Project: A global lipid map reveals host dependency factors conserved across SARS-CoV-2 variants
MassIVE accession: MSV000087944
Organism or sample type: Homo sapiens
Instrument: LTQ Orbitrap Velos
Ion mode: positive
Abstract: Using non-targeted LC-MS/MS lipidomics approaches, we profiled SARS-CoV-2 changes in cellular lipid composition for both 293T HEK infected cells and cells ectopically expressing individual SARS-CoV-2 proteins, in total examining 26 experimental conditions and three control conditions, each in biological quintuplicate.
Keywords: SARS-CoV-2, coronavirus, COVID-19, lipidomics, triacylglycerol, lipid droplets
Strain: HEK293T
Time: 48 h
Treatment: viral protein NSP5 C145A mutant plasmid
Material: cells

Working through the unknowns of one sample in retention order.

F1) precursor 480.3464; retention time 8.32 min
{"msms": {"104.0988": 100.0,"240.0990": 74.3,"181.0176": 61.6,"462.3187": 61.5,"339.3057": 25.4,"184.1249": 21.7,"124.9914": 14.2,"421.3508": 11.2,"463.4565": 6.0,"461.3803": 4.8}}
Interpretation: Tentative composition C24H51NO6P+.

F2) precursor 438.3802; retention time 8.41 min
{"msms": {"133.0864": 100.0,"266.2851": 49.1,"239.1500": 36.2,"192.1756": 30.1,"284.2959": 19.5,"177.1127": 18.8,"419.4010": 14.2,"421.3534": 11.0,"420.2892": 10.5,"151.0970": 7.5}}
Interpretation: Tentative composition C23H52NO6+.
Annotated peaks: m/z 151.0970 C6H15O4+ | m/z 192.1756 C13H22N+ | m/z 239.1500 C10H23O6+ loss of C13H29N | m/z 421.3534 C23H49O6+ loss of NH3

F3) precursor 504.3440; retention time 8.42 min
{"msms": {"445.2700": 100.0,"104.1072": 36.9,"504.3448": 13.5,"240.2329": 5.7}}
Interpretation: Tentatively the lipid LPC O-16:0 (C24H52NO6P, [M+Na]+).
Annotated peaks: m/z 104.1072 C5H14NO+ | m/z 240.2329 C15H30NO+ | m/z 445.2700 C21H43NaO6P+ loss of C3H9N | m/z 504.3448 precursor

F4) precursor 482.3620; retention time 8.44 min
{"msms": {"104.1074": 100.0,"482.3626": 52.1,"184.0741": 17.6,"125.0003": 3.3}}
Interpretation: Probably LPC O-16:0, C24H52NO6P, as [M+H]+.
Annotated peaks: m/z 104.1074 C5H14NO+ | m/z 184.0741 C5H15NO4P+ | m/z 482.3626 precursor

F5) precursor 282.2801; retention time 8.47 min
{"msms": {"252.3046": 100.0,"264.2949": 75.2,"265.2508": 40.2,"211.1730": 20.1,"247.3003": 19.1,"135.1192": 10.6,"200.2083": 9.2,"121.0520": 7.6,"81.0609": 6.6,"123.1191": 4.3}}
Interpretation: Tentative composition C18H36NO+. This scan alone may not settle the call. Much of the strong signal is not assigned to this ion.

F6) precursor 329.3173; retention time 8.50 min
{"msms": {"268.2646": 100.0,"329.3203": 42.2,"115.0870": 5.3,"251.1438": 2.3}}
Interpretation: Tentative composition C19H41N2O2+.
Annotated peaks: m/z 115.0870 C5H11N2O+ | m/z 268.2646 C17H34NO+ loss of C2H7NO | m/z 329.3203 precursor
Ranked candidates for C19H40N2O2 [M+H]+: N,N-dimethyl-3-(tetradecanoylamino)propan-1-amine oxide, CCCCCCCCCCCCCC(=O)NCCC[N+](C)(C)[O-] (0.27) | none of these (0.73)

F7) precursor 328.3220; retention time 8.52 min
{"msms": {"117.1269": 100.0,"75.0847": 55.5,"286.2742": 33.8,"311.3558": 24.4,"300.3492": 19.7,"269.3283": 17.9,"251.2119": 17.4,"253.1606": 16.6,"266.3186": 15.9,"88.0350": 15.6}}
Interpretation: Tentative composition C20H42NO2+. Much of the strong signal is not assigned to this ion.

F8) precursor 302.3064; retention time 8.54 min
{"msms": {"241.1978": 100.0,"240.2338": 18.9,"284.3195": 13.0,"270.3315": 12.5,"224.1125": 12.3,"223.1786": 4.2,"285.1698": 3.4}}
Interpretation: Ion formula C18H40NO2+; adduct and structure open. Much of the strong signal is not assigned to this ion.

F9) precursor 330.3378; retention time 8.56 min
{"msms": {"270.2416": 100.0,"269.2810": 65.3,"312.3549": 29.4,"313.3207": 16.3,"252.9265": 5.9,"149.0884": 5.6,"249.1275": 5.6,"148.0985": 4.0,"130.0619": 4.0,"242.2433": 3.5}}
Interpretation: Tentative composition C20H44NO2+. Much of the strong signal is not assigned to this ion.

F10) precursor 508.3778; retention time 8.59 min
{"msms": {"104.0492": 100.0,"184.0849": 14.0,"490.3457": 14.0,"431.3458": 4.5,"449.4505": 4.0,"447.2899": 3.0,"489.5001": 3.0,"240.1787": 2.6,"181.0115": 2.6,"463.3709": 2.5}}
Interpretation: Tentative composition C26H55NO6P+.
Annotated peaks: m/z 104.0492 C7H6N+

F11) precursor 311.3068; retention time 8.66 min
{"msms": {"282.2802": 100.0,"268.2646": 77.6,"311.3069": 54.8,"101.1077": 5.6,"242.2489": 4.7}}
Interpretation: C19H39N2O+; most likely C19H38N2O as [M+H]+. No structure assigned.
Annotated peaks: m/z 101.1077 C5H13N2+ | m/z 242.2489 C15H32NO+ loss of C4H7N | m/z 268.2646 C17H34NO+ loss of C2H5N | m/z 282.2802 C18H36NO+ loss of CH3N | m/z 311.3069 precursor

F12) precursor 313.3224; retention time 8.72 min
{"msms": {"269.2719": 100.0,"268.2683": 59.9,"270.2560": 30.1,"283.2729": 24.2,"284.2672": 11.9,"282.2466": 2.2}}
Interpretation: C19H41N2O+; most likely C19H40N2O as [M+H]+. No structure assigned.

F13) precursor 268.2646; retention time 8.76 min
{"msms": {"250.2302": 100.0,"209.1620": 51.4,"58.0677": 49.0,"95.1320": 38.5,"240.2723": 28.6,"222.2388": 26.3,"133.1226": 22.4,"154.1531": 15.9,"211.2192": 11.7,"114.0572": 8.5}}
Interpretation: Tentative composition C17H34NO+. Much of the strong signal is not assigned to this ion.

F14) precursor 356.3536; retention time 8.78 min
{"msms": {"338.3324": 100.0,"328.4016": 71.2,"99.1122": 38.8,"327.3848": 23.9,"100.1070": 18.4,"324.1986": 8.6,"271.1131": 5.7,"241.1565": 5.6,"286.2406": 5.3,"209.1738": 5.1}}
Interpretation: Tentative composition C22H46NO2+. Much of the strong signal is not assigned to this ion.

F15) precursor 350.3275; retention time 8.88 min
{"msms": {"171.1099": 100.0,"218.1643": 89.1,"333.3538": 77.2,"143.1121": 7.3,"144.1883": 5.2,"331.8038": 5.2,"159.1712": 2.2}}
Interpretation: Tentative composition C19H44NO4+. This ion alone may not settle the call. Much of the strong signal is not assigned to this ion.

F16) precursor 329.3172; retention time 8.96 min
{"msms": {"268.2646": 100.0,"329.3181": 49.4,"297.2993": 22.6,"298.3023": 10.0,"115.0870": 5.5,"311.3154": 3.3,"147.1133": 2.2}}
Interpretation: Tentative composition C19H41N2O2+. This scan alone may not settle the call.
Annotated peaks: m/z 115.0870 C5H11N2O+ | m/z 268.2646 C17H34NO+ loss of C2H7NO | m/z 329.3181 precursor

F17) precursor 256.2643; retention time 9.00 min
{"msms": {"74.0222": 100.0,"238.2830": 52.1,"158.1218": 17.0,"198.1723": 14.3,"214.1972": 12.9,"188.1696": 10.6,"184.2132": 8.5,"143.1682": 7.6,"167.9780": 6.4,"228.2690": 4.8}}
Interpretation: Tentative composition C16H34NO+. Much of the strong signal is not assigned to this ion.

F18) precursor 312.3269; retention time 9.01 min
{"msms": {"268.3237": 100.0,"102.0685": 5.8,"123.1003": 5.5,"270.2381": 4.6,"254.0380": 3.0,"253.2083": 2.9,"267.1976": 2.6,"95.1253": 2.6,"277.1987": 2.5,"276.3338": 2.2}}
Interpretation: Ion formula C20H42NO+; adduct and structure open. This ion alone may not settle the call. Much of the strong signal is not assigned to this ion.

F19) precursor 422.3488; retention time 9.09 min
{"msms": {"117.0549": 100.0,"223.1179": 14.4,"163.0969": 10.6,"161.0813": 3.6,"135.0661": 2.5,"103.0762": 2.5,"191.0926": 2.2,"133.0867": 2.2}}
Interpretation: Tentatively methyl 2-[2-[2-(2-tridecoxyethoxy)ethoxy]ethoxy]acetate, CCCCCCCCCCCCCOCCOCCOCCOCC(=O)OC or a related isomer (C22H44O6, [M+NH4]+).
Annotated peaks: m/z 117.0549 C5H9O3+ | m/z 163.0969 C7H15O4+ | m/z 223.1179 C9H19O6+ loss of C13H29N
Ranked candidates for C22H44O6 [M+NH4]+: methyl 2-[2-[2-(2-tridecoxyethoxy)ethoxy]ethoxy]acetate, CCCCCCCCCCCCCOCCOCCOCCOCC(=O)OC (0.61) | none of these (0.39)

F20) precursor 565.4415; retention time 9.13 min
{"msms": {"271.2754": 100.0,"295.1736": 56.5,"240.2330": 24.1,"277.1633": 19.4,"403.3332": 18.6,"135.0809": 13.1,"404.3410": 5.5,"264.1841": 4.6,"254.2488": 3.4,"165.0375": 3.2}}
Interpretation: Tentative formulas, best first: C33H61N2O3S+, score 0.15. Low-mass fragments fit 135.0809 C9H11O+.

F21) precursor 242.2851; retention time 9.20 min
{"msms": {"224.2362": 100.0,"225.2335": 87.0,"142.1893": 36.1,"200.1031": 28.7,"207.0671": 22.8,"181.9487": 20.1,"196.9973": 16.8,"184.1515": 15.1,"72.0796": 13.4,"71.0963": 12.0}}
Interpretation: Tentative composition C16H36N+. Much of the strong signal is not assigned to this ion.

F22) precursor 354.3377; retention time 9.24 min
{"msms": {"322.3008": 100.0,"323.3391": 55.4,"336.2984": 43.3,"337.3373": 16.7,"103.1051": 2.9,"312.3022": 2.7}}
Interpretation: Tentative composition C22H44NO2+. Much of the strong signal is not assigned to this ion.

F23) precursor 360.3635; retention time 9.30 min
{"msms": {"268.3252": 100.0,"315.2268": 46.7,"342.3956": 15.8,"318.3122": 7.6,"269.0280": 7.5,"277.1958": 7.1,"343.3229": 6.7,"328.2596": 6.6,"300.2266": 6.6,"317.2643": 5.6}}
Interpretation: Tentative composition C25H46N+. Much of the strong signal is not assigned to this ion.

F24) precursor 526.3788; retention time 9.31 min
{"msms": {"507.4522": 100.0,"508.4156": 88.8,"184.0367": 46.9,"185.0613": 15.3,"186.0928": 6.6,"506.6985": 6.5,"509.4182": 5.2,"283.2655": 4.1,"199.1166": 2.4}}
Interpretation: Tentative composition C26H55NO7P+. What was isolated is the M+2 isotope of that ion.

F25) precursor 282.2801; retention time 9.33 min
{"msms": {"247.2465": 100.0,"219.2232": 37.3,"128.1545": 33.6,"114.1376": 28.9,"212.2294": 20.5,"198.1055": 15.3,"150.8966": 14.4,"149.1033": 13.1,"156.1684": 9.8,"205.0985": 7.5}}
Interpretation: Tentative composition C18H36NO+. This scan alone may not settle the call.

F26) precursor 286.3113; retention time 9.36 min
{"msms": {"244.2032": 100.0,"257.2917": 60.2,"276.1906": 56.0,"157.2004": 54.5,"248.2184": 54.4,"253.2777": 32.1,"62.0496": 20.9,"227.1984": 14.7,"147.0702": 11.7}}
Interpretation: Tentative composition C18H40NO+. Much of the strong signal is not assigned to this ion.

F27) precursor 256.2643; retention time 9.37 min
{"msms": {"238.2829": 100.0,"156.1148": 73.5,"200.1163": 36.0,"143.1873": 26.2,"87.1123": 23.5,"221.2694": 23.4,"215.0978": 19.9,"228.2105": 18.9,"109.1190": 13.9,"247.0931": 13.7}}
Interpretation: Ion formula C16H34NO+; adduct and structure open. This scan alone may not settle the call. Much of the strong signal is not assigned to this ion.

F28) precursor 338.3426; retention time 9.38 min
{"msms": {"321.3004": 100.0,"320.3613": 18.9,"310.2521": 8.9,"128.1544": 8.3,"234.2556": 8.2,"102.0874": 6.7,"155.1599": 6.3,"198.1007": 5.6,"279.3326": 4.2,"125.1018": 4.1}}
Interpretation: Tentative composition C22H44NO+. This ion alone may not settle the call.

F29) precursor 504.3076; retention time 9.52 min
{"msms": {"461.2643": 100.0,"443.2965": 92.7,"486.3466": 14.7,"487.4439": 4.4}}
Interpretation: Tentative composition C23H48NNaO7P+. This scan alone may not settle the call.

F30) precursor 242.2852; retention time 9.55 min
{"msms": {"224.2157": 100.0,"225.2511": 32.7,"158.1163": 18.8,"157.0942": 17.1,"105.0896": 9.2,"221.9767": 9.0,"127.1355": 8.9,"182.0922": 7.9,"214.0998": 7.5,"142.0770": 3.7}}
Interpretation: Tentative composition C16H36N+. Much of the strong signal is not assigned to this ion.

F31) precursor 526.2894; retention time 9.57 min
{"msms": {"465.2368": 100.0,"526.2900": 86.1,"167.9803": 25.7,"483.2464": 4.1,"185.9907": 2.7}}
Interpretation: Tentative formulas, best first: C24H50NO5P2S+, score 0.15.

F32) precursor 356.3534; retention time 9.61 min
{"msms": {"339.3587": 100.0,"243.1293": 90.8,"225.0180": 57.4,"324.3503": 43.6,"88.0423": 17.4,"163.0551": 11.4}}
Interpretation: Ion formula C22H46NO2+; adduct and structure open. Much of the strong signal is not assigned to this ion.

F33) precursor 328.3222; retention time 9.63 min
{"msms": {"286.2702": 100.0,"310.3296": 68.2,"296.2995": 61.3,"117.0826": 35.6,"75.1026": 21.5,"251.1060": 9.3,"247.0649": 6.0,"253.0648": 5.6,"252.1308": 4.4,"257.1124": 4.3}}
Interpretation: Tentative composition C20H42NO2+. Much of the strong signal is not assigned to this ion.

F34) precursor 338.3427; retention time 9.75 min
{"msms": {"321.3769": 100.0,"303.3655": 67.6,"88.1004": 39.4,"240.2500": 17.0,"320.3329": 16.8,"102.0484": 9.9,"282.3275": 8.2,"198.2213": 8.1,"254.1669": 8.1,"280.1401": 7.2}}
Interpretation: Tentative composition C22H44NO+. Much of the strong signal is not assigned to this ion.
